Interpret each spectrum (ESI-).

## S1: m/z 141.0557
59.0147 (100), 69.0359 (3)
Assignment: Likely formula C7H10O3 ([M-H]-, ion C7H9O3-). The spectrum may be mixed. Elutes at 2.4 min. Energy setting: 30.
Peak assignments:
m/z 59.0147 C2H3O2-

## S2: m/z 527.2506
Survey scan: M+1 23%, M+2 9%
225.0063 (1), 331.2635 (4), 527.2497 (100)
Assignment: Tentatively the lipid SQMG 14:0 (C23H44O11S, [M-H]-). A better scan would help confirm this. Elutes at 2.4 min. Energy setting: 30.
Peak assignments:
m/z 527.2497 C23H43O11S- (precursor)
m/z 225.0063 C6H9O7S-

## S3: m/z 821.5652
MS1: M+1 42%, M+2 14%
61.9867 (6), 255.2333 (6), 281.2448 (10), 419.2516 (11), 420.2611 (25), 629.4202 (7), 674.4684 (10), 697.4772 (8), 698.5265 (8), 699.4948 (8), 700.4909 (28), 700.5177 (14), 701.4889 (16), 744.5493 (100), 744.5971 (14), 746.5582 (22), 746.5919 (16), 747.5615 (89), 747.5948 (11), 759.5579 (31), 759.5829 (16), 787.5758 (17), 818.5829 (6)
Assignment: Neutral losses: H2S to 787.5758, C2H2O3 to 747.5615. Elutes at 2.4 min. Energy setting: 30.

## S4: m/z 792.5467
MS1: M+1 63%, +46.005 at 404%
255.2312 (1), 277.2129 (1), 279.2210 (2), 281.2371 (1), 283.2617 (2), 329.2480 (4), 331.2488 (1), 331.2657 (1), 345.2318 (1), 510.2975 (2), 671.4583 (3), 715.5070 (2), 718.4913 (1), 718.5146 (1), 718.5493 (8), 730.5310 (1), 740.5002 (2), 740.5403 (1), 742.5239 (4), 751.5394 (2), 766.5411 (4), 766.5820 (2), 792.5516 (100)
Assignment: Tentative composition C45H79NO8P-. Elutes at 2.3 min. Energy setting: 30.
Peak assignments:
m/z 792.5516 C45H79NO8P- (precursor)
m/z 766.5411 C43H77NO8P-
m/z 740.5002 C44H71NO6P-
m/z 718.5493 C43H77NO5P-
m/z 718.5146 C42H73NO6P-
m/z 510.2975 C27H45NO6P-
m/z 331.2657 C22H35O2-
m/z 331.2488 C18H35O5-
m/z 329.2480 C22H33O2-
m/z 283.2617 C18H35O2-
m/z 255.2312 C16H31O2-

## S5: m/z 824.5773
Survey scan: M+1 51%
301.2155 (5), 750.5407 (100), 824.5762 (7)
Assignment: Tentatively the lipid PC O-36:5 (C44H80NO7P, [M+CH3COO]-). Elutes at 2.3 min. Energy setting: 30.
Peak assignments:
m/z 824.5762 C46H83NO9P- (precursor)
m/z 750.5407 C43H77NO7P-
m/z 301.2155 C20H29O2-

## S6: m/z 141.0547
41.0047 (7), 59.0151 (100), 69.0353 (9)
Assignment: Likely formula C7H10O3 ([M-H]-, ion C7H9O3-). Elutes at 2.4 min. Energy setting: 30.
Peak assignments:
m/z 69.0353 C4H5O-
m/z 59.0151 C2H3O2-
m/z 41.0047 C2HO-

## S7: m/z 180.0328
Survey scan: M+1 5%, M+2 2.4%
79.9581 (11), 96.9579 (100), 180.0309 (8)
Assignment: Tentative composition C5H10NO4S-. A better scan would help confirm this. Some main peaks are unassigned, so the spectrum may be mixed. Elutes at 2.4 min. Energy setting: 30.

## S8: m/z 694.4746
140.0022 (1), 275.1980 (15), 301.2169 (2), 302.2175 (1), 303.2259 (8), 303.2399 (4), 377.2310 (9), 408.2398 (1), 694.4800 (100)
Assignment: Likely formula C39H70NO7P ([M-H]-, ion C39H69NO7P-). A better scan would help confirm this. Elutes at 2.3 min. Energy setting: 30.
Peak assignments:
m/z 694.4800 C39H69NO7P- (precursor)
m/z 301.2169 C20H29O2-
m/z 275.1980 C18H27O2-

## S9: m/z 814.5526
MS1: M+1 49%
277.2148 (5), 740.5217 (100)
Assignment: Likely formula C42H78NO8P ([M+CH3COO]-, ion C44H81NO10P-). Elutes at 2.4 min. Energy setting: 30.
Peak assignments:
m/z 277.2148 C18H29O2-

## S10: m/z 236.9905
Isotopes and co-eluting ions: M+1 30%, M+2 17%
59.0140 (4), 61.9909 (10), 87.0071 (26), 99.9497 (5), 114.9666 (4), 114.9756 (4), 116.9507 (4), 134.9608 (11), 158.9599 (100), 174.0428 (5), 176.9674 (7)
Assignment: Reads as inorganic or metal-containing ion. Elutes at 2.4 min. Energy setting: 30.

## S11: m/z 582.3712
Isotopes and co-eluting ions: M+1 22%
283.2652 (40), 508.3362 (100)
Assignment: Probably LPC 18:0, C26H54NO7P, as [M+CH3COO]-. Elutes at 2.4 min. Energy setting: 30.
Peak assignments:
m/z 508.3362 C25H51NO7P-
m/z 283.2652 C18H35O2-

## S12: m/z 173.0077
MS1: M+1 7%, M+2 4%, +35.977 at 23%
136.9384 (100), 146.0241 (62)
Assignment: Composition C6H5O6-; not identified further. A better scan would help confirm this. Some main peaks are unassigned, so the spectrum may be mixed. Elutes at 2.5 min. Energy setting: 30.

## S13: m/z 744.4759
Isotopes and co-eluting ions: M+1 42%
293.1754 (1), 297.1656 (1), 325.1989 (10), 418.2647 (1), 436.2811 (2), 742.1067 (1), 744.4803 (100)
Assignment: Tentatively CCCCCCCCCCCCCCC=COCC(COP(=O)(O)OCCN)OC(=O)CC=CCC1C(O)CC(O)C1C=CC(O)CCCCC or a related isomer (C39H72NO10P, [M-H]-). Class: Glycerophospholipids. Elutes at 2.4 min. Energy setting: 30.
Ranked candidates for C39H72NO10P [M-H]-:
CCCCCCCCCCCCCCC=COCC(COP(=O)(O)OCCN)OC(=O)CC=CCC1C(O)CC(O)C1C=CC(O)CCCCC (0.40)
CCCCCCCCCCCCCCC=COC(COC(=O)CC=CCC1C(O)CC(O)C1C=CC(O)CCCCC)COP(=O)(O)OCCN (0.37)
not listed (0.23)
Peak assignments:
m/z 744.4803 C39H71NO10P- (precursor)
m/z 436.2811 C21H43NO6P-
m/z 297.1656 C23H21-
m/z 293.1754 C17H25O4-

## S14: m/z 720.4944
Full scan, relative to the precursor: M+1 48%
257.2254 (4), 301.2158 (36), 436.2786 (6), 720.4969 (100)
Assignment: Tentatively the lipid PE O-36:6 (C41H72NO7P, [M-H]-). Elutes at 2.3 min. Energy setting: 30.
Peak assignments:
m/z 720.4969 C41H71NO7P- (precursor)
m/z 436.2786 C21H43NO6P-
m/z 301.2158 C20H29O2-
m/z 257.2254 C19H29-

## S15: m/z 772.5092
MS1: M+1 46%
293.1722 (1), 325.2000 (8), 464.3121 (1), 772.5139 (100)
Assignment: Tentatively CCCCCCCCCCCCCCCCC=COCC(COP(=O)(O)OCCN)OC(=O)CC=CCC1C(O)CC(O)C1C=CC(O)CCCCC or a related isomer (C41H76NO10P, [M-H]-). Class: Glycerophospholipids. Elutes at 2.4 min. Energy setting: 30.
Ranked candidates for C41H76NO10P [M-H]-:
CCCCCCCCCCCCCCCCC=COCC(COP(=O)(O)OCCN)OC(=O)CC=CCC1C(O)CC(O)C1C=CC(O)CCCCC (0.39)
CCCCCCCCCCCCCCCCC=COC(COC(=O)CC=CCC1C(O)CC(O)C1C=CC(O)CCCCC)COP(=O)(O)OCCN (0.27)
not listed (0.34)
Peak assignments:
m/z 772.5139 C41H75NO10P- (precursor)
m/z 464.3121 C23H47NO6P-
m/z 325.2000 C18H29O5-
m/z 293.1722 C17H25O4-

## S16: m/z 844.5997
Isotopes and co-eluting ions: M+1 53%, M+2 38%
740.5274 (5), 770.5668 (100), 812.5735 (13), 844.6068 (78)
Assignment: Probably PC 36:2, C44H84NO8P, as [M+CH3COO]-. Elutes at 2.4 min. Energy setting: 30.
Peak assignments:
m/z 844.6068 C46H87NO10P- (precursor)
m/z 812.5735 C45H83NO9P-
m/z 770.5668 C43H81NO8P-

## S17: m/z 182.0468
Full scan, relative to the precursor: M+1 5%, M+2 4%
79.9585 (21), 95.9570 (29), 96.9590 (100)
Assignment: Tentative composition C5H12NO4S-. Elutes at 2.4 min. Energy setting: 30.
Peak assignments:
m/z 96.9590 HO4S-

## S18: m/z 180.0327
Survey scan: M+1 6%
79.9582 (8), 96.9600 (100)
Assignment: Tentative composition C5H10NO4S-. A better scan would help confirm this. Elutes at 2.4 min. Energy setting: 30.
Peak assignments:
m/z 96.9600 HO4S-

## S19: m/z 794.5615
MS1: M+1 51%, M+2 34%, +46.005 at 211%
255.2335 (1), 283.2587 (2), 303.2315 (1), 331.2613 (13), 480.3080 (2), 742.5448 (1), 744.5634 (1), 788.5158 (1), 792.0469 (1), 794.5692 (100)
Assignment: Likely formula C45H82NO8P ([M-H]-, ion C45H81NO8P-). Class: Glycerophospholipids. Elutes at 2.3 min. Energy setting: 30.
Peak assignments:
m/z 794.5692 C45H81NO8P- (precursor)
m/z 480.3080 C23H47NO7P-
m/z 331.2613 C22H35O2-
m/z 303.2315 C20H31O2-
m/z 255.2335 C16H31O2-

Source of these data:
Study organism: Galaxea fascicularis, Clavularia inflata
Acquired on: ABI Sciex 6600 TripleTOF
Sample metadata: method: HILIC, negative mode; time: 72 h; material: whole coral holobiont; treatment: control (27 °C); chromatography: HILIC; ACQUITY UPLC BEH Amide (100 x 2.1mm,1.7um)
Project: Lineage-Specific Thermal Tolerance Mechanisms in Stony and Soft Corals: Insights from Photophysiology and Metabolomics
